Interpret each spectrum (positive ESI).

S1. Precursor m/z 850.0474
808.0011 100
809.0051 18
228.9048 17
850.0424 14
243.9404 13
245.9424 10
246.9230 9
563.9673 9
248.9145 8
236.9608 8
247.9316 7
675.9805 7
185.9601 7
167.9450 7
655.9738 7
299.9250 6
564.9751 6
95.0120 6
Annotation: Losses from the precursor: C3H6 to 808.0011. Low-mass fragments fit 95.0120 C5H3O2+. No confident formula. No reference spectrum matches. Retention 293 s.

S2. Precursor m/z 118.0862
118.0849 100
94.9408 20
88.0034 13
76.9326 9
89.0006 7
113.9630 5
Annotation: The ion is C5H12NO2+. Retention 361 s.

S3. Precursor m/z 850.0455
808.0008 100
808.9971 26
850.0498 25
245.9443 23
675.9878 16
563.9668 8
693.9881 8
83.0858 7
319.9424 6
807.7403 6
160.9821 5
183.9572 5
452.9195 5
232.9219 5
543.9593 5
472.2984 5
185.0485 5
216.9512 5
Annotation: Losses from the precursor: C3H6 to 808.0008. Low-mass fragments fit 83.0858 C6H11+. No confident formula. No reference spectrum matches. Retention 374 s.

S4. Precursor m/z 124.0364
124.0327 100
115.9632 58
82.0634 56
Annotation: Tentative composition C4H7NNaO2+. A better scan would help confirm this. Retention 397 s.

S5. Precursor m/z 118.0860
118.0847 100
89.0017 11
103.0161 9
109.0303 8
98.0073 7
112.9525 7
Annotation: Tentative composition C5H12NO2+. Retention 403 s.

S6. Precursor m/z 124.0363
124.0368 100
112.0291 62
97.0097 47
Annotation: Tentative composition C4H7NNaO2+. A better scan would help confirm this. Retention 407 s.

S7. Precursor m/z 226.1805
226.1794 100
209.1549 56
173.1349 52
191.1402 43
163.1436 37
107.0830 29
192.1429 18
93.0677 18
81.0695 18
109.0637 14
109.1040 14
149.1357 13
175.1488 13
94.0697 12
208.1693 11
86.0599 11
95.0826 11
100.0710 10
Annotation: Losses from the precursor: H2O to 208.1693. The ion is C13H24NO2+. Retention 409 s.

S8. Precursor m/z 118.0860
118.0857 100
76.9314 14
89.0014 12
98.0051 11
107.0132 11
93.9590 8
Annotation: Tentative composition C5H12NO2+. Retention 414 s.

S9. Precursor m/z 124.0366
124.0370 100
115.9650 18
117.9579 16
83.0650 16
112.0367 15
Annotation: Tentative composition C4H7NNaO2+. A better scan would help confirm this. Retention 426 s.

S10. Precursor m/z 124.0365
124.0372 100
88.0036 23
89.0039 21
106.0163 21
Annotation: Tentative composition C4H7NNaO2+. A better scan would help confirm this. Retention 427 s.

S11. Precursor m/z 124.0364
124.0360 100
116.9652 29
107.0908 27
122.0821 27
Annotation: Tentative composition C4H7NNaO2+. A better scan would help confirm this. Retention 429 s.

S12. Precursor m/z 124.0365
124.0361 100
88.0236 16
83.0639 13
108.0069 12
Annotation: Tentative composition C4H7NNaO2+. A better scan would help confirm this. Retention 430 s.

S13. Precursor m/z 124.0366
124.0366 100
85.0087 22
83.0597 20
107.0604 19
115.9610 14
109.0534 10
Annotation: Tentative composition C4H7NNaO2+. A better scan would help confirm this. Retention 431 s.

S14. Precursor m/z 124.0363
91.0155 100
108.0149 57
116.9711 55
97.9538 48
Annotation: Tentative composition C4H7NNaO2+. A better scan would help confirm this. Retention 435 s.

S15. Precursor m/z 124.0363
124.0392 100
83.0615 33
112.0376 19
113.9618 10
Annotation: Tentative composition C4H7NNaO2+. A better scan would help confirm this. Retention 437 s.

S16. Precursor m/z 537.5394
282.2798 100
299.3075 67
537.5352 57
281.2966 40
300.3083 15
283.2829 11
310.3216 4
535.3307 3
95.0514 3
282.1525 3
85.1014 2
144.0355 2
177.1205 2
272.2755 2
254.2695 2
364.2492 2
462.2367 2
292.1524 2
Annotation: Tentatively N-[2-(hexadecanoylamino)ethyl]hexadecanamide, CCCCCCCCCCCCCCCC(=O)NCCNC(=O)CCCCCCCCCCCCCCC or a related isomer (C34H68N2O2, [M+H]+). Class: Fatty Acyls. Estimated probability 0.65. Retention 440 s.
Candidates for C34H68N2O2 [M+H]+, with the chance of each: N-[2-(hexadecanoylamino)ethyl]hexadecanamide, CCCCCCCCCCCCCCCC(=O)NCCNC(=O)CCCCCCCCCCCCCCC (65%); none of these (35%)

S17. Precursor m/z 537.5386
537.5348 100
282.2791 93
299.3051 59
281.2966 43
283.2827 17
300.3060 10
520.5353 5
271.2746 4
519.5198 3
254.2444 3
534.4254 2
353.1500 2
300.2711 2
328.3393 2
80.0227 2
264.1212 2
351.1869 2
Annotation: Tentatively N-[2-(hexadecanoylamino)ethyl]hexadecanamide, CCCCCCCCCCCCCCCC(=O)NCCNC(=O)CCCCCCCCCCCCCCC or a related isomer (C34H68N2O2, [M+H]+). Class: Fatty Acyls. Estimated probability 0.66. Retention 442 s.
Candidates for C34H68N2O2 [M+H]+, with the chance of each: N-[2-(hexadecanoylamino)ethyl]hexadecanamide, CCCCCCCCCCCCCCCC(=O)NCCNC(=O)CCCCCCCCCCCCCCC (66%); none of these (34%)

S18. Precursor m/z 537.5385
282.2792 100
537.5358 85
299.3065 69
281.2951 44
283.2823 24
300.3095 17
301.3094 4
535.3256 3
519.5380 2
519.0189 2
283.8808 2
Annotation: Tentatively N-[2-(hexadecanoylamino)ethyl]hexadecanamide, CCCCCCCCCCCCCCCC(=O)NCCNC(=O)CCCCCCCCCCCCCCC or a related isomer (C34H68N2O2, [M+H]+). Class: Fatty Acyls. Estimated probability 0.66. Retention 442 s.
Candidates for C34H68N2O2 [M+H]+, with the chance of each: N-[2-(hexadecanoylamino)ethyl]hexadecanamide, CCCCCCCCCCCCCCCC(=O)NCCNC(=O)CCCCCCCCCCCCCCC (66%); none of these (34%)

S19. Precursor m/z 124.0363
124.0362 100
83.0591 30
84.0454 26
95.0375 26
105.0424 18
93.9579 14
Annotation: Tentative composition C4H7NNaO2+. A better scan would help confirm this. Retention 448 s.

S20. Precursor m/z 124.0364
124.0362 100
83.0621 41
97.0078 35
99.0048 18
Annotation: Tentative composition C4H7NNaO2+. A better scan would help confirm this. Retention 455 s.

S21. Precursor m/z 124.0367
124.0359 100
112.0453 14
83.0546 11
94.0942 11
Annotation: Tentative composition C4H7NNaO2+. A better scan would help confirm this. Retention 458 s.

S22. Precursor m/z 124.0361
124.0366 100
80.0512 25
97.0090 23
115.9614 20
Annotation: Tentative composition C4H7NNaO2+. A better scan would help confirm this. Retention 459 s.

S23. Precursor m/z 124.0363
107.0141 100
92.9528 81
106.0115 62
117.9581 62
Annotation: Tentative composition C4H7NNaO2+. A better scan would help confirm this. Retention 460 s.

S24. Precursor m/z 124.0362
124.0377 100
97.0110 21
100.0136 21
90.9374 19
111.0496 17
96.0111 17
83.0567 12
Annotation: Tentative composition C4H7NNaO2+. A better scan would help confirm this. Retention 460 s.

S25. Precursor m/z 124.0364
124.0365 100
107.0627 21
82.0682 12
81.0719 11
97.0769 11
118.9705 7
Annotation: Tentative composition C4H7NNaO2+. A better scan would help confirm this. Retention 460 s.

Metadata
Sample metadata: blank or medium control
